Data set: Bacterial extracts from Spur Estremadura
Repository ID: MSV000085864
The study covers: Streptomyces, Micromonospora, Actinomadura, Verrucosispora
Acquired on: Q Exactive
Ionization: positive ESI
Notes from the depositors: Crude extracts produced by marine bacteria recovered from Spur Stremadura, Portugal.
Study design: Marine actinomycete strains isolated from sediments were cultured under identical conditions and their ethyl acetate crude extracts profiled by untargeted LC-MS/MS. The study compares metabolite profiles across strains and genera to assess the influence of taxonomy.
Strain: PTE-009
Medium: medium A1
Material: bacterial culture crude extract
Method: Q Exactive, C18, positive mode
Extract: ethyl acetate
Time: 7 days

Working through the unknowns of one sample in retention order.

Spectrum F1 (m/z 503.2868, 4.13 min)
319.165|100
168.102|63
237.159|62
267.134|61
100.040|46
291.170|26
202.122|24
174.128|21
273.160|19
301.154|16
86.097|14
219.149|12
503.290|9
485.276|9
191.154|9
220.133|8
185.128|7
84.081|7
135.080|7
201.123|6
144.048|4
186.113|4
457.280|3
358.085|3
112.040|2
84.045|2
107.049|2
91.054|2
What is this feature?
Fragments with one fitting formula: 86.097 C5H12N+, 84.081 C5H10N+. Candidate ion formulas, none certain: C26H39N4O6+ (score 0.25, explains 98%); C31H39N2O4+ (score 0.09, explains 98%). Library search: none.

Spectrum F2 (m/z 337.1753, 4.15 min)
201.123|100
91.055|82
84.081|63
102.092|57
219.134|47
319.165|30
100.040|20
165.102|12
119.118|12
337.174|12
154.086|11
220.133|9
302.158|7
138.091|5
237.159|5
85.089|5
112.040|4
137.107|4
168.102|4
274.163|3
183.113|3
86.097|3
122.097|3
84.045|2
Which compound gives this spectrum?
[M+H]+ of C17H24N2O5; best candidate, uncertain: legonoxamine B, O=C(O)CCC(=O)NCCCCCN(O)C(=O)Cc1ccccc1. Class: Benzene and substituted derivatives. Estimated probability 0.69.
Chance of each structure for C17H24N2O5 [M+H]+: legonoxamine B, O=C(O)CCC(=O)NCCCCCN(O)C(=O)Cc1ccccc1: 69% | not listed: 31%
Peak assignments: m/z 337.174 precursor | m/z 319.165 C17H23N2O4+ (loss of H2O) | m/z 237.159 C13H21N2O2+ | m/z 220.133 C13H18NO2+ | m/z 219.134 C9H19N2O4+ | m/z 201.123 C9H17N2O3+ | m/z 165.102 C9H13N2O+ | m/z 154.086 C8H12NO2+ | m/z 138.091 C8H12NO+ | m/z 137.107 C8H13N2+ | m/z 119.118 C5H15N2O+ | m/z 112.040 C5H6NO2+ | m/z 102.092 C5H12NO+ | m/z 100.040 C4H6NO2+ | m/z 91.055 C7H7+ | m/z 84.081 C5H10N+

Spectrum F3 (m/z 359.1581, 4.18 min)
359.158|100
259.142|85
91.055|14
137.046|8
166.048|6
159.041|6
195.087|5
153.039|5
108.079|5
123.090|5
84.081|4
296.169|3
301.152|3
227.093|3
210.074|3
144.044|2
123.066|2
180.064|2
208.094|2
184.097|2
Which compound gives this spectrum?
[M+Na]+ of C17H24N2O5; best candidate, uncertain: legonoxamine B, O=C(O)CCC(=O)NCCCCCN(O)C(=O)Cc1ccccc1. This ion alone may not settle the call. Estimated probability 0.65.
Peak assignments: m/z 359.158 precursor | m/z 259.142 C13H20N2NaO2+ | m/z 166.048 C6H9NNaO3+ | m/z 137.046 C4H9O5+ | m/z 123.090 C5H12N2Na+ | m/z 108.079 C5H11NNa+ | m/z 91.055 C7H7+ | m/z 84.081 C5H10N+
